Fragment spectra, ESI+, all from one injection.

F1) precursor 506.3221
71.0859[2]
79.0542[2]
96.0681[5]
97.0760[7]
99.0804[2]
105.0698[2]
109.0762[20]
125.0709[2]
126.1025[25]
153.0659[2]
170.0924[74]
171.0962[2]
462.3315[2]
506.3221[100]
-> Formula candidates: C27H44N3O6+ 0.26. Fragments with one fitting formula: 170.0924 C7H12N3O2+, 126.1025 C6H12N3+, 109.0762 C6H9N2+, 97.0760 C5H9N2+. tR 164 s.

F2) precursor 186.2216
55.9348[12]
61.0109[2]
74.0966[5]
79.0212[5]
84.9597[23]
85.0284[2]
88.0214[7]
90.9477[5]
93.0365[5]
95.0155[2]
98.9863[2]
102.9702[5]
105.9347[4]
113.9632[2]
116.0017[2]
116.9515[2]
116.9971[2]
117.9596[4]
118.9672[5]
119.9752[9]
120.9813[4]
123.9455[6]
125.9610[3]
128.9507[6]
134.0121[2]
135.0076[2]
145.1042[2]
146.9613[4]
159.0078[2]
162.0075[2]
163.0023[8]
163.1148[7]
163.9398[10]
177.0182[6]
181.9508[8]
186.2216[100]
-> Ion formula C12H28N+; adduct and structure open. This scan alone may not settle the call. tR 165 s.

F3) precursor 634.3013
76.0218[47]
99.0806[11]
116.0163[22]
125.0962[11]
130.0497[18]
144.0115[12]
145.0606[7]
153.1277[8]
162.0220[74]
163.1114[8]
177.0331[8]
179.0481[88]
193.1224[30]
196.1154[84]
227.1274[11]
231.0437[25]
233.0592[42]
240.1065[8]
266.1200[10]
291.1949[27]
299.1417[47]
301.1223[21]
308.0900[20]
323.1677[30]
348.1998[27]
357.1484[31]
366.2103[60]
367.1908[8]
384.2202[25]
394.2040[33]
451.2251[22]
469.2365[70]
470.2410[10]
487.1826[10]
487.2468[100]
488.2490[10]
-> C28H48N3O11S+; most likely C28H47N3O11S as [M+H]+. No structure assigned. Likely class: Carboxylic acids and derivatives. tR 169 s.
Assigned peaks: m/z 487.2468 C23H39N2O7S+; m/z 469.2365 C23H37N2O6S+; m/z 394.2040 C21H32NO4S+; m/z 384.2202 C20H34NO4S+; m/z 367.1908 C15H31N2O6S+; m/z 366.2103 C20H32NO3S+; m/z 357.1484 C16H25N2O5S+; m/z 348.1998 C20H30NO2S+; m/z 323.1677 C18H27O3S+; m/z 308.0900 C10H18N3O6S+; m/z 291.1949 C18H27O3+; m/z 266.1200 C14H20NO2S+; m/z 240.1065 C12H18NO2S+; m/z 227.1274 C12H19O4+; m/z 196.1154 C11H18NS+; m/z 193.1224 C12H17O2+; m/z 179.0481 C5H11N2O3S+; m/z 163.1114 C11H15O+; m/z 162.0220 C5H8NO3S+; m/z 153.1277 C10H17O+; m/z 145.0606 C5H9N2O3+; m/z 144.0115 C5H6NO2S+; m/z 130.0497 C5H8NO3+; m/z 125.0962 C8H13O+; m/z 116.0163 C4H6NOS+; m/z 99.0806 C6H11O+; m/z 76.0218 C2H6NS+

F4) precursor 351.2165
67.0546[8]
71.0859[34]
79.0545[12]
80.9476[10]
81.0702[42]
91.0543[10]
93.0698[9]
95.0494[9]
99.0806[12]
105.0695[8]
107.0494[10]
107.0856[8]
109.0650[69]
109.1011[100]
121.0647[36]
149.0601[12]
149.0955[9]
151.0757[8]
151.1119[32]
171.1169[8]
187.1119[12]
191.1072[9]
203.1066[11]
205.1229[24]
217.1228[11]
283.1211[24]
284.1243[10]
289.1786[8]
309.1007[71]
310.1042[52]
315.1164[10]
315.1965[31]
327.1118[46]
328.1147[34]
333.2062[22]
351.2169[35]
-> C20H31O5+; most likely C20H30O5 as [M+H]+. No structure assigned. tR 170 s.
Assigned peaks: m/z 351.2169 precursor; m/z 333.2062 C20H29O4+ loss of H2O; m/z 315.1965 C20H27O3+ loss of 2 H2O; m/z 289.1786 C18H25O3+ loss of C2H6O2; m/z 217.1228 C14H17O2+; m/z 205.1229 C13H17O2+; m/z 203.1066 C13H15O2+; m/z 191.1072 C12H15O2+; m/z 187.1119 C13H15O+; m/z 171.1169 C13H15+; m/z 151.1119 C10H15O+; m/z 151.0757 C9H11O2+; m/z 149.0955 C10H13O+; m/z 149.0601 C9H9O2+; m/z 121.0647 C8H9O+; m/z 109.1011 C8H13+; m/z 109.0650 C7H9O+; m/z 107.0856 C8H11+; m/z 107.0494 C7H7O+; m/z 105.0695 C8H9+; m/z 99.0806 C6H11O+; m/z 95.0494 C6H7O+; m/z 93.0698 C7H9+; m/z 91.0543 C7H7+; m/z 81.0702 C6H9+; m/z 79.0545 C6H7+; m/z 71.0859 C5H11+; m/z 67.0546 C5H7+

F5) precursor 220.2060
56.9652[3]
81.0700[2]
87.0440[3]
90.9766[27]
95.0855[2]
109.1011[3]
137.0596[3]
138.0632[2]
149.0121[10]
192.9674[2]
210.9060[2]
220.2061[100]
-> Ion formula probably C15H26N+. This scan alone may not settle the call. tR 170 s.

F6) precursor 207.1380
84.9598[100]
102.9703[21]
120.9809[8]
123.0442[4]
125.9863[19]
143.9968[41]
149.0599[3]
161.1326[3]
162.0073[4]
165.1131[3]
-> Ion formula C13H19O2+; adduct and structure open. This scan alone may not settle the call. Much of the strong signal is not assigned to this ion. tR 172 s.

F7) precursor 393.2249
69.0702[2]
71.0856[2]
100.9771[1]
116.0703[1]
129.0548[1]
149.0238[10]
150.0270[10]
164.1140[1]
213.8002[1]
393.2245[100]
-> Fragments with one fitting formula: 129.0548 C6H9O3+, 116.0703 C5H10NO2+, 71.0856 C5H11+, 69.0702 C5H9+. tR 172 s.

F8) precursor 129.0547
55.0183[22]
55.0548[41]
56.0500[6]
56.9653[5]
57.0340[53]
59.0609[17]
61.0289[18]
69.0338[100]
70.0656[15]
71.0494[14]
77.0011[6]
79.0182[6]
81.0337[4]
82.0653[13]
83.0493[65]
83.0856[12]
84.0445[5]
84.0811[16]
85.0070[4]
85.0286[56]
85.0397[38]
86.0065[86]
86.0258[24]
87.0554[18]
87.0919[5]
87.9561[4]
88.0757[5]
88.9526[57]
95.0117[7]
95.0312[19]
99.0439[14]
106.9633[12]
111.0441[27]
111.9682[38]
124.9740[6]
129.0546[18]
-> Precursor loses H2O to 111.0441, CH2O2 to 83.0493, C2H4O2 to 69.0338, C2H2O3 to 55.0548. Fragments with one fitting formula: 111.0441 C6H7O2+, 87.0554 C3H7N2O+, 85.0397 C3H5N2O+, 85.0286 C4H5O2+, 84.0445 C4H6NO+, 83.0493 C5H7O+, 71.0494 C4H7O+, 69.0338 C4H5O+, 61.0289 C2H5O2+, 59.0609 C2H7N2+, 57.0340 C3H5O+, 56.0500 C3H6N+, 55.0548 C4H7+, 55.0183 C3H3O+. tR 173 s.

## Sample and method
Source given for the study: environmental samples
Instrument: Q Exactive
Preparation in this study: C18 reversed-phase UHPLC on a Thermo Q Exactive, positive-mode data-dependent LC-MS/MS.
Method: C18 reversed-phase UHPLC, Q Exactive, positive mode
Project: EMP 500 Metabolomics
